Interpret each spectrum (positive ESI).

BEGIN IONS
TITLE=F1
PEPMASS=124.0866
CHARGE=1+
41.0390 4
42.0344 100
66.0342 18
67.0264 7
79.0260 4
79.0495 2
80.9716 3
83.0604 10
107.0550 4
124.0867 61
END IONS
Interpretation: Likely formula C6H9N3 ([M+H]+, ion C6H10N3+). Estimated probability 0.83.
Peak formulas, by exact mass: 124.0867 = precursor | 83.0604 = C4H7N2+ (C2H3N lost) | 66.0342 = C4H4N+ (C2H6N2 lost) | 42.0344 = C2H4N+ (C4H6N2 lost) | 41.0390 = C3H5+ (C3H5N3 lost)
Structure candidates for C6H9N3 [M+H]+, most likely first: 2,4,6-trimethyl-1,3,5-triazine, Cc1nc(C)nc(C)n1: 0.31 | not listed: 0.69

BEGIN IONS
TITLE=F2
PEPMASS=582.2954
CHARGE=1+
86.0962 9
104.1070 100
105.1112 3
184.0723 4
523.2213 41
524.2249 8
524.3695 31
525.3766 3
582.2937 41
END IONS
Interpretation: Tentatively the lipid LPC 20:4 (C28H50NO7P, [M+K]+). Estimated probability 0.66.
Peak formulas, by exact mass: 582.2937 = precursor | 523.2213 = C25H41KO7P+ (C3H9N lost) | 104.1070 = C5H14NO+ | 86.0962 = C5H12N+

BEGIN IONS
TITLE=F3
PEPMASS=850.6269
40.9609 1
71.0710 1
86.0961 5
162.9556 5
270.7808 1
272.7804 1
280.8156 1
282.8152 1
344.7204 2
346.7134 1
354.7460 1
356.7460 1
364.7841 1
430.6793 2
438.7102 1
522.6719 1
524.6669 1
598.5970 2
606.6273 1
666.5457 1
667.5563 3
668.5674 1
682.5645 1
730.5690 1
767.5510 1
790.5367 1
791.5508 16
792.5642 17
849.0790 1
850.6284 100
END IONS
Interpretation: Ion formula probably C47H90NNaO8P+.
Peak formulas, by exact mass: 850.6284 = precursor | 792.5642 = C44H82NaO8P+• | 791.5508 = C44H81NaO8P+ (C3H9N lost) | 767.5510 = C42H81NaO8P+ (C5H9N lost) | 668.5674 = C38H80NNaO4P+ | 86.0961 = C5H12N+

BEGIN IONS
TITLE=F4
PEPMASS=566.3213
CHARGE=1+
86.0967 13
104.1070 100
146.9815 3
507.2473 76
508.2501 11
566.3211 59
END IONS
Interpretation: Likely the lipid LPC 20:4 (C28H50NO7P, [M+Na]+). Estimated probability 0.88.
Peak formulas, by exact mass: 566.3211 = precursor | 507.2473 = C25H41NaO7P+ (C3H9N lost) | 104.1070 = C5H14NO+ | 86.0967 = C5H12N+

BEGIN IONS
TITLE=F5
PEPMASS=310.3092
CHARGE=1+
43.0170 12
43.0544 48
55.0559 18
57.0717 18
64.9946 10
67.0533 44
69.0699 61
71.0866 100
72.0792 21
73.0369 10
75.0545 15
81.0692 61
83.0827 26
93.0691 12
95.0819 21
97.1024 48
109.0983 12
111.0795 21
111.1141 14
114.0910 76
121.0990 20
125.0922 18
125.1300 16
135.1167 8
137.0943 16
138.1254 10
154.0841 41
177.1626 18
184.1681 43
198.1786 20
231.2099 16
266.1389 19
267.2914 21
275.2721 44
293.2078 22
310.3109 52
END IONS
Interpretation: Composition C20H40NO+; not identified further.

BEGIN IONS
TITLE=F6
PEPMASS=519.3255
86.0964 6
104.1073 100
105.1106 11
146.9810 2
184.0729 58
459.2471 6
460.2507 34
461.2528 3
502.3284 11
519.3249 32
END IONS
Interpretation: Tentatively the lipid LPC 16:0 (C24H50NO7P, [M+Na]+). What was isolated is the M+1 isotope of that ion. Estimated probability 0.63.

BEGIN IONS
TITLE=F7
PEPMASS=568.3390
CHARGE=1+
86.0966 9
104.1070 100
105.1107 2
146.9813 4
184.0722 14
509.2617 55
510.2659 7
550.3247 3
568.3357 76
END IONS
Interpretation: Likely formula C28H52NO7P ([M+Na]+, ion C28H52NNaO7P+). Class: Glycerophospholipids. Estimated probability 0.76.
Peak formulas, by exact mass: 568.3357 = precursor | 509.2617 = C25H43NaO7P+ (C3H9N lost) | 104.1070 = C5H14NO+ | 86.0966 = C5H12N+

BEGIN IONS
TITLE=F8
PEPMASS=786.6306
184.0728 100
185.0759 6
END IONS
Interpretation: Ion formula probably C45H89NO7P+.
Peak formulas, by exact mass: 184.0728 = C5H15NO4P+

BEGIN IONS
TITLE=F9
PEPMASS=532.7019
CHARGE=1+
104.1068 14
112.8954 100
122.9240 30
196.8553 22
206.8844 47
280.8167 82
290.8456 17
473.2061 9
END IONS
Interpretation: Likely inorganic or metal-containing ion. Estimated probability 0.80.

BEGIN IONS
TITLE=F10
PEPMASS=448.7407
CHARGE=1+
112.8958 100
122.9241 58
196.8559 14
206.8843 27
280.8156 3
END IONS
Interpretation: Likely inorganic or metal-containing ion. Estimated probability 0.80.

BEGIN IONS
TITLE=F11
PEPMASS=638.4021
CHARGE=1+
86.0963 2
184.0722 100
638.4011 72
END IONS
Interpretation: Tentatively the lipid PC 23:1;O2 (C31H60NO10P, [M+H]+). Estimated probability 0.62.
Peak formulas, by exact mass: 638.4011 = precursor | 184.0722 = C5H15NO4P+

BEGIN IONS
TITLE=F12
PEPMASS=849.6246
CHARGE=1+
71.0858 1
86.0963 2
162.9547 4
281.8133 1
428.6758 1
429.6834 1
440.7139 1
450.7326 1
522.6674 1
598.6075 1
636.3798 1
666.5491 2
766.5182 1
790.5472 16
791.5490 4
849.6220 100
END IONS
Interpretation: Fragments with one fitting formula: 86.0963 C5H12N+, 71.0858 C5H11+.

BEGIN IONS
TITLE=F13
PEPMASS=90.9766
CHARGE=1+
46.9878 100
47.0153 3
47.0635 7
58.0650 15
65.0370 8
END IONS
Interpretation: Mass differences fit CO2 to 46.9878.

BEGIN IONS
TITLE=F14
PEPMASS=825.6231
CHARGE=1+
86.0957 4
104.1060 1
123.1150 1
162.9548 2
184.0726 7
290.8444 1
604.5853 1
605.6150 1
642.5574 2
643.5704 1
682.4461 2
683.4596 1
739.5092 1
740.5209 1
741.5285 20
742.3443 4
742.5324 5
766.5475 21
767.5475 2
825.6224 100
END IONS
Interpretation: Mass differences fit C3H9N to 766.5475. Fragments with one fitting formula: 86.0957 C5H12N+.

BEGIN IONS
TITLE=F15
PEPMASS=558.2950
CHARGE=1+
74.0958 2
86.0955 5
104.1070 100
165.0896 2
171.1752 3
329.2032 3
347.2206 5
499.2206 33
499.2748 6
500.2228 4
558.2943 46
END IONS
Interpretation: Tentatively the lipid LPC 18:2 (C26H50NO7P, [M+K]+). Estimated probability 0.57.
Peak formulas, by exact mass: 558.2943 = precursor | 499.2206 = C23H41KO7P+ (C3H9N lost) | 104.1070 = C5H14NO+ | 86.0955 = C5H12N+

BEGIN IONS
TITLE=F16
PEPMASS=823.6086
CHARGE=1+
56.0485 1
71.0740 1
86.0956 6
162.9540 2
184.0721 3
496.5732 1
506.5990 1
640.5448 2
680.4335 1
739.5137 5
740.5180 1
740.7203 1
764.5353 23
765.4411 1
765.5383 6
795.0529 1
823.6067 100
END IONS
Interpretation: Mass differences fit C3H9N to 764.5353. Fragments with one fitting formula: 86.0956 C5H12N+, 56.0485 C3H6N+.

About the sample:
Organism: Homo sapiens
Mass spectrometer: 6545 Q-TOF LC/MS
Title: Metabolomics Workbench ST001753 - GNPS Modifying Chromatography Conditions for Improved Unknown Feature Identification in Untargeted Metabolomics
Keywords: GNPS
